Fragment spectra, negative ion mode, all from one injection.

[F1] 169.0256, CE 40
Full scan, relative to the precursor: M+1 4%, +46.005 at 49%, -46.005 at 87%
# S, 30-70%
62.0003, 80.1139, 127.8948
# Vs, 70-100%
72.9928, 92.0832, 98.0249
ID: Tentative composition C6H5N2O4-. tR 380 s.
Annotated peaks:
m/z 72.9928 C2HO3- (C4H4N2O lost)
m/z 98.0249 C4H4NO2- (C2HNO2 lost)

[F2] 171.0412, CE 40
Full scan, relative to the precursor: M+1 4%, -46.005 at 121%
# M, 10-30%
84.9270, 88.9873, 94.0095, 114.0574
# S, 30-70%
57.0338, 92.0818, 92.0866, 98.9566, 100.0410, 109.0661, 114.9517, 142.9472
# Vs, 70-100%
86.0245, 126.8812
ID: The ion is C6H7N2O4-. Another ion of the same compound would help confirm this. Some main peaks are unassigned, so the spectrum may be mixed. tR 379 s.

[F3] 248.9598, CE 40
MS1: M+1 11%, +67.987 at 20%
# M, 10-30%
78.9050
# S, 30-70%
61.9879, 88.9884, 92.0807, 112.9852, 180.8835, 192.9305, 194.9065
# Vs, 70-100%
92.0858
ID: Reads as inorganic or metal-containing ion. tR 378 s.

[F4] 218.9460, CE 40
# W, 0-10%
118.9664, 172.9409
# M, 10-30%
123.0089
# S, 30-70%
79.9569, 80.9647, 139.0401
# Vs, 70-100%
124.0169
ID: Reads as inorganic or metal-containing ion. A better scan would help confirm this. The spectrum may be mixed. tR 376 s.

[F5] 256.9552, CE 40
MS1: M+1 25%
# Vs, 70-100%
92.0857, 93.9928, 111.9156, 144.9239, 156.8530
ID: Reads as inorganic or metal-containing ion. tR 379 s.

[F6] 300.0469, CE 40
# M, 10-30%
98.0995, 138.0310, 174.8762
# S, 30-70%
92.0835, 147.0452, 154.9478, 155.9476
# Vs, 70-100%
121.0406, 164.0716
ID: Ranked ion formulas (unconfirmed): C10H10N3O8- 0.62. Under C10H10N3O8-: peaks explained: 164.0716 C9H10NO2-, 147.0452 C9H7O2-, 138.0310 C5H4N3O2-, 121.0406 C6H5N2O-. The spectrum may be mixed. tR 378 s.

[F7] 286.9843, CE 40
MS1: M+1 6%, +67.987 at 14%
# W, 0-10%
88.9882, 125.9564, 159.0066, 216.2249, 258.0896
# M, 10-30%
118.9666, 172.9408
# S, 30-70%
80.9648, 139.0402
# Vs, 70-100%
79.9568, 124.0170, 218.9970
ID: Likely formula C7H8O6S ([M-H+HCOONa]-, ion C8H8NaO8S-). Another ion of the same compound would help confirm this. tR 377 s.
Annotated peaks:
m/z 80.9648 HO3S-
m/z 88.9882 C2HO4-
m/z 124.0170 C6H4O3-•
m/z 139.0402 C7H7O3-
m/z 159.0066 C7H4NaO3-
m/z 172.9408 CHO8S-
m/z 218.9970 C7H7O6S- (CHNaO2 lost)

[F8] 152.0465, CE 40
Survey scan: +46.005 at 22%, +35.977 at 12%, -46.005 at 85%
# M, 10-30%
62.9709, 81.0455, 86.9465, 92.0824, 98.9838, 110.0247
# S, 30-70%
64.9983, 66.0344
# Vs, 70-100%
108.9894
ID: Tentative composition C6H6N3O2-. Some main peaks are unassigned, so the spectrum may be mixed. tR 388 s.

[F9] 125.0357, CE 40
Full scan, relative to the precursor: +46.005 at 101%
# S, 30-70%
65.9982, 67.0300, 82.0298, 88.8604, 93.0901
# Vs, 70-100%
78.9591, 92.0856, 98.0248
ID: Likely formula C5H6N2O2 ([M-H]-, ion C5H5N2O2-). tR 375 s.

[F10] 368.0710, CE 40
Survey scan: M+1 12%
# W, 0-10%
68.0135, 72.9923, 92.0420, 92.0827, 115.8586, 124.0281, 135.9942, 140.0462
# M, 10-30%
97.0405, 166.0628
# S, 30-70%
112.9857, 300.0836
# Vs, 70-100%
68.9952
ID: [M+CF3COO]- of C10H13N3O5; best candidate, uncertain: 5-Formyl-deoxycytidine, Nc1nc(=O)n(C2CC(O)C(CO)O2)cc1C=O. Another ion of the same compound would help confirm this. tR 383 s.
Annotated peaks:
m/z 68.0135 C3H2NO-
m/z 68.9952 CF3-
m/z 72.9923 C2HO3-
m/z 97.0405 C4H5N2O-
m/z 112.9857 C2F3O2-
m/z 140.0462 C5H6N3O2-

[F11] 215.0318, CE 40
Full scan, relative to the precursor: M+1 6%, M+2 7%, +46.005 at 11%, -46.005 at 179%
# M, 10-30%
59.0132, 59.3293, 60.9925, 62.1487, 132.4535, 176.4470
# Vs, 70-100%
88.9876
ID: Reads as inorganic or metal-containing ion. A better scan would help confirm this. tR 380 s.

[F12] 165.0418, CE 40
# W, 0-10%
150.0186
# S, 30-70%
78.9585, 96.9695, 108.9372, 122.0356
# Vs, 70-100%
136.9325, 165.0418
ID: The ion is C6H5N4O2-. Some main peaks are unassigned, so the spectrum may be mixed. The spectrum may be mixed. tR 384 s.

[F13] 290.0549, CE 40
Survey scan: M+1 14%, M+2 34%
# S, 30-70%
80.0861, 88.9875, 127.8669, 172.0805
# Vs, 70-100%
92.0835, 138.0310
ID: [M+Cl]- of C10H13N3O5; best candidate, uncertain: 5-Formyl-deoxycytidine, Nc1nc(=O)n(C2CC(O)C(CO)O2)cc1C=O. Another ion of the same compound would help confirm this. tR 383 s.
Annotated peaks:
m/z 88.9875 C2HO4-
m/z 138.0310 C5H4N3O2-

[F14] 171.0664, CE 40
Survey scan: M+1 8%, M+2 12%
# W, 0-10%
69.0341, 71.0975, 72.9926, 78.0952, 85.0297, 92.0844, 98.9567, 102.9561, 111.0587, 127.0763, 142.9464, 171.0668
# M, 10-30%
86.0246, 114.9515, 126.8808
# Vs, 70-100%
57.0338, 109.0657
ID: Likely formula C8H12O4 ([M-H]-, ion C8H11O4-). tR 382 s.
Annotated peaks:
m/z 57.0338 C3H5O-
m/z 69.0341 C4H5O-
m/z 72.9926 C2HO3- (C6H10O lost)
m/z 109.0657 C7H9O- (CH2O3 lost)
m/z 127.0763 C7H11O2- (CO2 lost)
m/z 171.0668 C8H11O4- precursor

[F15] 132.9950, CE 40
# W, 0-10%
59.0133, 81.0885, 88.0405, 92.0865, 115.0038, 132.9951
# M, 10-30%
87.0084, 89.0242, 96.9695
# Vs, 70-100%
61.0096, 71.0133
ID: Unassigned. The spectrum may be mixed. tR 375 s.

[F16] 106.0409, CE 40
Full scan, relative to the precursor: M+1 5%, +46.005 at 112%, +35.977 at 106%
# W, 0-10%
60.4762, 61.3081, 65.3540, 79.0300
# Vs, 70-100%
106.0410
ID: The ion is C5H4N3-. A better scan would help confirm this. tR 383 s.

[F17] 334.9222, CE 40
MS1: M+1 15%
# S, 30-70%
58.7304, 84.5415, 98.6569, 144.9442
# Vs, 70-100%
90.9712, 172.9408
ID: Reads as inorganic or metal-containing ion. tR 385 s.

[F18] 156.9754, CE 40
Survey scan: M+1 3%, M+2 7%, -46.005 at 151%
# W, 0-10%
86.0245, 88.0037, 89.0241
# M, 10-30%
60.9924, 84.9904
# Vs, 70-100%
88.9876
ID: Reads as magnesium adduct ion (MgC5H2O3Na-). tR 376 s.

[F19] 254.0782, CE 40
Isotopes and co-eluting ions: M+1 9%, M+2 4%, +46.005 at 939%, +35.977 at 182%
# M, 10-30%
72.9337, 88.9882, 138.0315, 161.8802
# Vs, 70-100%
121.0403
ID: [M-H]- of C10H13N3O5; best candidate, uncertain: 5-Formyl-deoxycytidine, Nc1nc(=O)n(C2CC(O)C(CO)O2)cc1C=O. tR 384 s.
Annotated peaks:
m/z 88.9882 C2HO4-
m/z 121.0403 C6H5N2O-
m/z 138.0315 C5H4N3O2-
Structure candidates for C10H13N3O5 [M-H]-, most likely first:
5-Formyl-deoxycytidine, Nc1nc(=O)n(C2CC(O)C(CO)O2)cc1C=O: 68%
other: 32%

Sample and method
Source: Canis lupus familiaris
Instrument: Thermo Q Exactive Orbitrap
Study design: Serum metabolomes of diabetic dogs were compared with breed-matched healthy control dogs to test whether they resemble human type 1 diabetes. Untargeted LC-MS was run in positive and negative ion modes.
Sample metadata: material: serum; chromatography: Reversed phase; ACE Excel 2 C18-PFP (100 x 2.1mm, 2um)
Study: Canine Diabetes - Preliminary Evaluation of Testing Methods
